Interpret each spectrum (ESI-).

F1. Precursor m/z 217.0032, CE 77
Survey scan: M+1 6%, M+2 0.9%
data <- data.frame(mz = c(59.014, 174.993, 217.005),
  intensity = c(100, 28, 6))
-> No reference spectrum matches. Candidate ion formulas, none certain: C4H11O6P2- (score 0.29, explains 73%). Precursor loses C2H2O to 174.993. Retention time: 5.8 min.

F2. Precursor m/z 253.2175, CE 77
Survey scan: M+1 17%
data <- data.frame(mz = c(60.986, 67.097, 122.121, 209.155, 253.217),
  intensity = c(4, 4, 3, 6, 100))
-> C16H29O2-; most likely C16H30O2 as [M-H]-. No structure assigned. Retention time: 5.8 min.

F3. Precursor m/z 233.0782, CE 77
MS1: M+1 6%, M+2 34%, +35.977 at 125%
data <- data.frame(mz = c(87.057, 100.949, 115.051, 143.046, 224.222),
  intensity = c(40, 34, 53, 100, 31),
  ann = c("C3H7N2O-", NA, "C4H7N2O2-", "C5H7N2O3- (loss of C3H6O3)", NA))
-> Best ion formula, uncertain: C8H13N2O6-. Estimated probability 0.81. Retention time: 5.8 min.
Candidates for C8H14N2O6 [M-H]-, with the chance of each: CCOC(=O)C(N)C(=O)NCC(O)C(=O)O (0.14); O=CNCC(=O)NC1OC(CO)C(O)C1O (0.03); none of these (0.83)

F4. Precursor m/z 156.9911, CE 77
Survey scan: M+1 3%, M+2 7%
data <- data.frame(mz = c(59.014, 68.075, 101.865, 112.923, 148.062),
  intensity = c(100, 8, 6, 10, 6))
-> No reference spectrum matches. No confident formula. Precursor loses H3PO4 to 59.014. Retention time: 5.8 min.

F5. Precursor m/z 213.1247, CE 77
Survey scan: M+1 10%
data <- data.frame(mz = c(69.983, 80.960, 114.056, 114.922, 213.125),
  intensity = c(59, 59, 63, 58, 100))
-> Best ion formula, uncertain: C10H17N2O3-. Much of the strong signal is not assigned to this ion. Retention time: 5.9 min.

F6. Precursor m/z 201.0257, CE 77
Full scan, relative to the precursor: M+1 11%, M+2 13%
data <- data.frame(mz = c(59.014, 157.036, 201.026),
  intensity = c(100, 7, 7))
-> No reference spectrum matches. Candidate ion formulas, none certain: C5H13O4S2- (score 0.12, explains 58%). Retention time: 5.9 min.

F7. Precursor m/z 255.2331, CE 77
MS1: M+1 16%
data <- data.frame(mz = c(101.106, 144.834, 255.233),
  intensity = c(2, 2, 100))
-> Best ion formula, uncertain: C16H31O2-. This scan alone may not settle the call. Retention time: 5.9 min.

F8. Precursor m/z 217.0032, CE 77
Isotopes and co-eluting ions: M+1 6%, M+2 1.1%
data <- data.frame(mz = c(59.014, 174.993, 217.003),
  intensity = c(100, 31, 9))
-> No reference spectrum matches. Candidate ion formulas, none certain: C4H11O6P2- (score 0.19, explains 70%); C5H5N4O4S- (score 0.10, explains 70%). Precursor loses C2H2O to 174.993. Retention time: 5.9 min.

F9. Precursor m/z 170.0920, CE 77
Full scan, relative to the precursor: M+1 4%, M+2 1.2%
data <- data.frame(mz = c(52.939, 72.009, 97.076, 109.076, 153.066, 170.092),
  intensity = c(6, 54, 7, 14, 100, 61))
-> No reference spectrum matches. No confident formula. Precursor loses NH3 to 153.066. Retention time: 5.9 min.

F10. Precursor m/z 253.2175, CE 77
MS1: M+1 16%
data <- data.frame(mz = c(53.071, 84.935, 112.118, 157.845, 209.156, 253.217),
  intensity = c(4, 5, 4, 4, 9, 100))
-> C16H29O2-; most likely C16H30O2 as [M-H]-. No structure assigned. Retention time: 5.9 min.

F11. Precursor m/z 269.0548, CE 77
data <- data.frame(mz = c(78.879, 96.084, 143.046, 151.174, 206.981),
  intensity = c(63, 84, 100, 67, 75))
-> The ion is C8H14ClN2O6-. This ion alone may not settle the call. The spectrum may be mixed. Retention time: 5.9 min.

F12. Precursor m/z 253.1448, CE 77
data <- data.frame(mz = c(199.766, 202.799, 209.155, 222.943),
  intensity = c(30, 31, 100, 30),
  ann = c(NA, NA, "C13H21O2- (loss of CO2)", NA))
-> C14H21O4-; most likely C14H22O4 as [M-H]-. No structure assigned. Estimated probability 0.80. The spectrum may be mixed. Retention time: 5.9 min.
Candidates for C14H22O4 [M-H]-, with the chance of each: C=C1C(=O)OC(CCCCCCCC)C1C(=O)O (0.36); 4-methyl-2-octyl-5-oxo-2H-furan-3-carboxylic acid, CCCCCCCCC1OC(=O)C(C)=C1C(=O)O (0.03); none of these (0.61)

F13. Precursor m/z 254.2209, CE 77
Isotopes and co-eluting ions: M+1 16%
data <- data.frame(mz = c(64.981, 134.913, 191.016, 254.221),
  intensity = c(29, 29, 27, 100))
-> The ion is C16H29O2-. What was isolated is the M+1 isotope of that ion. Retention time: 5.9 min.

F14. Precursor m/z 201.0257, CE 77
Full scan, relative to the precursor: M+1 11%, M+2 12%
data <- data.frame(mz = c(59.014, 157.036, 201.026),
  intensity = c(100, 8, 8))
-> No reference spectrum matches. Candidate ion formulas, none certain: C5H13O4S2- (score 0.12, explains 54%). Retention time: 5.9 min.

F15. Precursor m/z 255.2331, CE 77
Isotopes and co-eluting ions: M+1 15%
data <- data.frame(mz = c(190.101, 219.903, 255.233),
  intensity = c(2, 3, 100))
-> The ion is C16H31O2-. This scan alone may not settle the call. Retention time: 5.9 min.

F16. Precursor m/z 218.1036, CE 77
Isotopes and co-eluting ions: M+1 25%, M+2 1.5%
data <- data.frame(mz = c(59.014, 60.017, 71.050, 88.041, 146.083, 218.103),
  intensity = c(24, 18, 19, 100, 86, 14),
  ann = c("C2H3O2- acetate or sugar cross-ring ion", NA, "C4H7O- (piece *C(C)(C)CO)", "C3H6NO2-", "C6H12NO3- (piece *NC(=O)C(O)C(C)(C)CO)", "precursor"))
-> Likely pantothenic acid, CC(C)(CO)C(O)C(=O)NCCC(=O)O (C9H17NO5, [M-H]-). Estimated probability 0.89. Retention time: 5.9 min.
Candidates for C9H17NO5 [M-H]-, with the chance of each: pantothenic acid, CC(C)(CO)C(O)C(=O)NCCC(=O)O (0.89); none of these (0.11)

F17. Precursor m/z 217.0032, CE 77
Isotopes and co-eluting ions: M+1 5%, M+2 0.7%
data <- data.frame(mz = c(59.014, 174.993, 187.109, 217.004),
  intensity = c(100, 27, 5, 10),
  ann = c("C2H3O2-", "C2H7O7S- (loss of C2H2O)", NA, "precursor"))
-> Best ion formula, uncertain: C4H9O8S-. This ion alone may not settle the call. Estimated probability 0.71. Retention time: 5.9 min.

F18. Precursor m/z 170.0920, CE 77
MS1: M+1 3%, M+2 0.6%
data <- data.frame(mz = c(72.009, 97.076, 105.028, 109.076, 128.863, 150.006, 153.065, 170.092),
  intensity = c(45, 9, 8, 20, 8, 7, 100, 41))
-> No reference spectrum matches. No confident formula. Precursor loses NH3 to 153.065. Retention time: 5.9 min.

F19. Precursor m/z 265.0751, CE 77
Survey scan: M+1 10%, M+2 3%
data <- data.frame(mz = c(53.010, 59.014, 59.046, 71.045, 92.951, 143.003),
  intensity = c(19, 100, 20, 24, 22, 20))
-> The ion is C10H17O6S-. This scan alone may not settle the call. Retention time: 5.9 min.

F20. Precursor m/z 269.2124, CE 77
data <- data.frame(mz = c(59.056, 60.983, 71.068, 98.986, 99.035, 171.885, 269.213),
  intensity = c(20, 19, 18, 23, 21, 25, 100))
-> Best ion formula, uncertain: C16H29O3-. This scan alone may not settle the call. The spectrum may be mixed. Retention time: 6.0 min.

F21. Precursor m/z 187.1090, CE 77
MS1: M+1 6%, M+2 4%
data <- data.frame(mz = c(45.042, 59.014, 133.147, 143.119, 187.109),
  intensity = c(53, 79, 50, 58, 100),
  ann = c(NA, "C2H3O2-", NA, "C7H15N2O- (loss of CO2)", "precursor"))
-> C8H15N2O3-; most likely C8H16N2O3 as [M-H]-. No structure assigned. Estimated probability 0.74. Retention time: 6.0 min.

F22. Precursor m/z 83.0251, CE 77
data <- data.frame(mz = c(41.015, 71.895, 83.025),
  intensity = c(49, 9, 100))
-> The ion is C3H3N2O-. This scan alone may not settle the call. Estimated probability 0.98. Retention time: 6.0 min.
Candidates for C3H4N2O [M-H]-, with the chance of each: 1,3-Dihydroimidazol-2-one, O=c1[nH]cc[nH]1 (0.26); Cyanoacetamide, N#CCC(N)=O (0.03); 4H-1,3-oxazol-5-imine, N=C1CN=CO1 (0.03); none of these (0.68)

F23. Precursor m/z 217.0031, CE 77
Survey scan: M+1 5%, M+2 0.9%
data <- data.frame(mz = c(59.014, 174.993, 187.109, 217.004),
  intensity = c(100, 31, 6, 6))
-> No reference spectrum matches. No confident formula. Precursor loses C2H2O to 174.993. Retention time: 6.0 min.

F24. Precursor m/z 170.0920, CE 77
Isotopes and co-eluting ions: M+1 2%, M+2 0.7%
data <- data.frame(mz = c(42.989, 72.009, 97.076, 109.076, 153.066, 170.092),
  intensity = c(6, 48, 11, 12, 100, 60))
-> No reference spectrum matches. No confident formula. Precursor loses NH3 to 153.066. Retention time: 6.0 min.

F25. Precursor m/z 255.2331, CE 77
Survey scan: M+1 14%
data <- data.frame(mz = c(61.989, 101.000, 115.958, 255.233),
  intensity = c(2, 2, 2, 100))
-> Best ion formula, uncertain: C16H31O2-. Retention time: 6.0 min.

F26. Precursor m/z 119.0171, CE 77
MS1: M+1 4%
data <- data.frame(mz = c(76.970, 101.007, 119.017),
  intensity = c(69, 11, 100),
  ann = c("CHO2S- (loss of C3H6)", "C4H5OS- (loss of H2O)", "precursor"))
-> The ion is C4H7O2S-. This scan alone may not settle the call. Estimated probability 0.96. Retention time: 6.0 min.

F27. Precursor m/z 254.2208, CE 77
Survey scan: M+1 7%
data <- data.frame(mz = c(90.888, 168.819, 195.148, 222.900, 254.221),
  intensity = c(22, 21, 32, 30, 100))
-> The ion is C16H29O2-. What was isolated is the M+1 isotope of that ion. Retention time: 6.0 min.

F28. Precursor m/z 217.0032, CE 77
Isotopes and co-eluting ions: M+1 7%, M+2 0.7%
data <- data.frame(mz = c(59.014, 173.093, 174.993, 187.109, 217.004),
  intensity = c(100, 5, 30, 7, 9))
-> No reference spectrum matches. Candidate ion formulas, none certain: C4H11O6P2- (score 0.19, explains 61%). Precursor loses C2H2O to 174.993. Retention time: 6.0 min.

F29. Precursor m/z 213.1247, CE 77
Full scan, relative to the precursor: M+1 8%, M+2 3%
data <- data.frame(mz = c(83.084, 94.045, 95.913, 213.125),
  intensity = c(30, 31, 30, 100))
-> Best ion formula, uncertain: C10H17N2O3-. Retention time: 6.0 min.

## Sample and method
Species: Escherichia coli
MS platform: Thermo Orbitrap Exploris 240
Material: bacterial cell pellet
Time: 0 h
Strain: clinical isolate
Dose: 4x MIC
Data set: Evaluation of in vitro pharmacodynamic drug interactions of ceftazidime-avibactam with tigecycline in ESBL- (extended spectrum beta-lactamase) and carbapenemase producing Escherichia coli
